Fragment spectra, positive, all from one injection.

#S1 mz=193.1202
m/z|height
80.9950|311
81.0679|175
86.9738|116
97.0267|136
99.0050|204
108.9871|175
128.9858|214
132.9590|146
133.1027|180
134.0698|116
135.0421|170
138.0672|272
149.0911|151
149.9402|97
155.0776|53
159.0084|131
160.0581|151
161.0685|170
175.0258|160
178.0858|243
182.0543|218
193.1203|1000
Ion formula probably C10H18NaO2+. This ion alone may not settle the call. Eluted at 3.1 min.

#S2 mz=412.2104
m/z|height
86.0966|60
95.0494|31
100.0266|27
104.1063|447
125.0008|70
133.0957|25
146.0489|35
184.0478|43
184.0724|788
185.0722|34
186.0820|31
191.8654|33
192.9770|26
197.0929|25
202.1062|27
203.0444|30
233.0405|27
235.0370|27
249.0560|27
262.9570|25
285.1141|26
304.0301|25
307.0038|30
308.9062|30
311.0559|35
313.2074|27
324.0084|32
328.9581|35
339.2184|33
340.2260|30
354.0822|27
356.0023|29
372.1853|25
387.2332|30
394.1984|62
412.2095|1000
Ion formula probably C17H35NO8P+. A better scan would help confirm this. Eluted at 3.0 min.

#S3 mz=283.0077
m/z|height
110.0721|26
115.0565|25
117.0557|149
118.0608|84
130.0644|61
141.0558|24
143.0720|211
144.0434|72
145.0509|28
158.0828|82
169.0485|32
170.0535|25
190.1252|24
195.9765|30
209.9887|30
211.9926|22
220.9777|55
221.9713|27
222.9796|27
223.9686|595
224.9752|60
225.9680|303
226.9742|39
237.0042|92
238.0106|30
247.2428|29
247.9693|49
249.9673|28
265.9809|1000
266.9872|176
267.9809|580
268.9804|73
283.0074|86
Ion formula probably C11H12BrN2O2+. A better scan would help confirm this. Eluted at 3.0 min.

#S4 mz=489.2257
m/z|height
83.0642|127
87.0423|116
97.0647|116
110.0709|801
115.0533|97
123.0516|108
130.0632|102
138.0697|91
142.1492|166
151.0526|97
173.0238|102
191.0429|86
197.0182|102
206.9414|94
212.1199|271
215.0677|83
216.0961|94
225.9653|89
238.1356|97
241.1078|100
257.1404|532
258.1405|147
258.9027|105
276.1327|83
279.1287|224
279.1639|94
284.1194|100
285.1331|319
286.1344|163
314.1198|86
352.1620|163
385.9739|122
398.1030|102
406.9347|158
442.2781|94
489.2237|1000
Ion formula probably C26H29N6O4+. A better scan would help confirm this. Eluted at 3.0 min.
Chance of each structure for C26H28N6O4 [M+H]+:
- NC(Cc1cnc[nH]1)C(=O)NC(Cc1ccccc1)C(=O)NC(Cc1c[nH]c2ccccc12)C(=O)O 27%
- NC(Cc1ccccc1)C(=O)NC(Cc1cnc[nH]1)C(=O)NC(Cc1c[nH]c2ccccc12)C(=O)O 19%
- none of these 54%

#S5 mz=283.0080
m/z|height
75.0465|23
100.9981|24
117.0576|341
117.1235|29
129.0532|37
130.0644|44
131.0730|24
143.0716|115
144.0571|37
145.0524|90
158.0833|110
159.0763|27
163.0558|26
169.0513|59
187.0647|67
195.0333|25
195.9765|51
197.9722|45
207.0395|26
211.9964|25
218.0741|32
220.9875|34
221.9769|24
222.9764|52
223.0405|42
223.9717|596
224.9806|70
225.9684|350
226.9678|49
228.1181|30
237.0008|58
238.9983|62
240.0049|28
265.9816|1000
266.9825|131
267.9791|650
Ion formula probably C11H12BrN2O2+. A better scan would help confirm this. Eluted at 3.0 min.

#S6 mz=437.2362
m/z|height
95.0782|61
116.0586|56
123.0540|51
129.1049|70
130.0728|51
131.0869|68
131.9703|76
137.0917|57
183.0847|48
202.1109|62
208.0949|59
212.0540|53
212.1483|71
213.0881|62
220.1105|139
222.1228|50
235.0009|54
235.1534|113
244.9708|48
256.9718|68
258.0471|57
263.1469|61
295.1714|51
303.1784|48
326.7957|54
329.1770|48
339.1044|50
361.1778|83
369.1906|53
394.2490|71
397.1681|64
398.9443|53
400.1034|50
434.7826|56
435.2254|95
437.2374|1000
Ion formula probably C18H38NaO10+. This ion alone may not settle the call. Eluted at 2.9 min.

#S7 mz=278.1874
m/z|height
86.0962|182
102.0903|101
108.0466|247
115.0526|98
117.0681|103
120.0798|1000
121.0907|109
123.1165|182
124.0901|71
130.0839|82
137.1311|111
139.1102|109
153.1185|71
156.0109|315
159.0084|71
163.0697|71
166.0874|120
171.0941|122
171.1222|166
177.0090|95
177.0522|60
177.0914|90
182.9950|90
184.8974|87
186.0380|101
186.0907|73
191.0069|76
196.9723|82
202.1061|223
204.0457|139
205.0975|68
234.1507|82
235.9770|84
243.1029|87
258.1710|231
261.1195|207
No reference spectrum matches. No formula scored well. Small ions: 123.1165 C9H15+, 86.0962 C5H12N+. Often a marker: 86.0962 (leucine or isoleucine immonium); isomers are possible. Eluted at 3.0 min.

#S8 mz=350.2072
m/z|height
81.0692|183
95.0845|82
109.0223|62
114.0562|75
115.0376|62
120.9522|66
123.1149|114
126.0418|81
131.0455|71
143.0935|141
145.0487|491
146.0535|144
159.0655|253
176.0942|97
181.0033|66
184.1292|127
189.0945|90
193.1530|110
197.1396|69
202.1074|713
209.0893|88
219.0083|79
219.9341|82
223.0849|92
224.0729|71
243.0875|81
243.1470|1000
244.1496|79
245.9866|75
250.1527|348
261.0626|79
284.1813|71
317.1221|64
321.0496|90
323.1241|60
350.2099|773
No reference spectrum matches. Tentative formulas, best first: C18H28N3O4+ (score 0.29, explains 52%). Small ions: 159.0655 C7H11O4+, 81.0692 C6H9+. Eluted at 3.1 min.

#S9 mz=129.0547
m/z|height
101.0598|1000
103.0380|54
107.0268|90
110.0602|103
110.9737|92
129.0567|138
Fragment formulas: 103.0380 C4H7O3+, 101.0598 C5H9O2+. Likely formula C6H8O3 ([M+H]+, ion C6H9O3+). Eluted at 3.1 min.
Chance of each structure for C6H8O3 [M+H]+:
- Furaneol, CC1=C(O)C(=O)C(C)O1 36%
- none of these 64%

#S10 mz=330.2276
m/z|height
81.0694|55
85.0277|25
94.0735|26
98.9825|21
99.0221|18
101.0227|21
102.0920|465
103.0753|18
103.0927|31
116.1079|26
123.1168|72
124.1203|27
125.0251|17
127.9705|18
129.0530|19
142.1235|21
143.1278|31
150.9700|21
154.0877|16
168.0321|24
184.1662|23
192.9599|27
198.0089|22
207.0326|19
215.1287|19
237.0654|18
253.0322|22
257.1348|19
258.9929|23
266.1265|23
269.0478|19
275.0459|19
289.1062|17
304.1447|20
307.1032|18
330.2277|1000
Assigned ions: 142.1235 C8H16NO+, 123.1168 C9H15+, 102.0920 C5H12NO+, 101.0227 C4H5O3+, 85.0277 C4H5O2+, 81.0694 C6H9+. Ion formula probably C17H32NO5+. Eluted at 3.0 min.

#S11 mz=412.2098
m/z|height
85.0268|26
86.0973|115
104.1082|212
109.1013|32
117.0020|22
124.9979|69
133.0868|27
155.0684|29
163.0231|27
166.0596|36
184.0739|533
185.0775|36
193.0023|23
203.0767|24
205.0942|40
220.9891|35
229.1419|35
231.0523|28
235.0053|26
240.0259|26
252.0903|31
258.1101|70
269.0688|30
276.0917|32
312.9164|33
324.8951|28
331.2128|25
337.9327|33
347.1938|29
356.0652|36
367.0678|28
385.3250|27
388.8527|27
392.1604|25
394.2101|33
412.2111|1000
Ion formula probably C17H35NO8P+. A better scan would help confirm this. Eluted at 3.1 min.
Chance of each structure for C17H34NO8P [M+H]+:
- CCCCCC(=O)OCC(COP(=O)([O-])OCC[N+](C)(C)C)OC(=O)CC 4%
- CCCCCCC(=O)OCC(COP(=O)([O-])OCC[N+](C)(C)C)OC(C)=O (in silico) 3%
- none of these 93%

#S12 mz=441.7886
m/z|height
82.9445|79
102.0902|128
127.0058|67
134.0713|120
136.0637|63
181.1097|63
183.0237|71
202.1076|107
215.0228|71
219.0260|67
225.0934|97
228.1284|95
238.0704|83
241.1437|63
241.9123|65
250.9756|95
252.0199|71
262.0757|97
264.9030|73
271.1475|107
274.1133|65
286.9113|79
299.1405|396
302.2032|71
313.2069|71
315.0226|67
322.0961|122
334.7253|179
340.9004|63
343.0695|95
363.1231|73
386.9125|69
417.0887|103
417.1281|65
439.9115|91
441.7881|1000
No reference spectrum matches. No formula scored well. Small ions: 134.0713 C7H8N3+. Eluted at 3.1 min.

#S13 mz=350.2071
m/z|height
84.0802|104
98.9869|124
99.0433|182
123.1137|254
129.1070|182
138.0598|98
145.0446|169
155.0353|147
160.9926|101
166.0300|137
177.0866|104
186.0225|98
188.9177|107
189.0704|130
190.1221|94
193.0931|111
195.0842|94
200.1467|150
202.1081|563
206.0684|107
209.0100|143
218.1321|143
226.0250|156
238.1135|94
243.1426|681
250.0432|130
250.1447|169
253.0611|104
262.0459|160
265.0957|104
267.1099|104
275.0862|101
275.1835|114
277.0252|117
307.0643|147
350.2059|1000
Ion formula probably C18H28N3O4+. A better scan would help confirm this. Some main peaks are unassigned, so the spectrum may be mixed. Eluted at 3.1 min.

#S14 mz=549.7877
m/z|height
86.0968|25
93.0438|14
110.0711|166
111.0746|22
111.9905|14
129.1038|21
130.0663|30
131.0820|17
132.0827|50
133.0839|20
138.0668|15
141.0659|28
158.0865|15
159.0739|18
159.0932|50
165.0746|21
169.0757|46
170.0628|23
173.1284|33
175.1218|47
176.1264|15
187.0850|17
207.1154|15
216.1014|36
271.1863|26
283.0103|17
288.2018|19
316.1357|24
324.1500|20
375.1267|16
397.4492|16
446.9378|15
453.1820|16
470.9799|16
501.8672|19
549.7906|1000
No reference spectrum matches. No formula scored well. Small ions: 173.1284 C8H17N2O2+, 141.0659 C6H9N2O2+, 110.0711 C5H8N3+. Often a marker: 110.0711 (histidine immonium); isomers are possible. Eluted at 3.0 min.

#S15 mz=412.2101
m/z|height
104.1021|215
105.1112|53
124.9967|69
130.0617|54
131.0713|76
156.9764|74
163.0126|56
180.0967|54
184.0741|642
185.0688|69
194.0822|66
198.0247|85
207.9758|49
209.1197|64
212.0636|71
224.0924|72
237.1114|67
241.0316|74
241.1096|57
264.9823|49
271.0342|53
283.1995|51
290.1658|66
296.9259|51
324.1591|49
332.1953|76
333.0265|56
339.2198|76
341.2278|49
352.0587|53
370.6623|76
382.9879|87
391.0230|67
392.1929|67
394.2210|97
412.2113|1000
Ion formula probably C17H35NO8P+. A better scan would help confirm this. Eluted at 3.0 min.

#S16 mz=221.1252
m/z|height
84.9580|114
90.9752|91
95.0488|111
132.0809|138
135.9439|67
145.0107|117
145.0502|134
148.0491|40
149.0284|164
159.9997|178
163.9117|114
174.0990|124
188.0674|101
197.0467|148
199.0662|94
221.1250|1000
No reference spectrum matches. No formula scored well. Small ions: 95.0488 C6H7O+. Eluted at 3.1 min.

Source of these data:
Source: Homo sapiens
MS platform: maXis 4G
Preparation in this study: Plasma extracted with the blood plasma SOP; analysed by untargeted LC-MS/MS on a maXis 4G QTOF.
Material: blood plasma
Clinical group: healthy
Project: Nobel twin study blood plasma
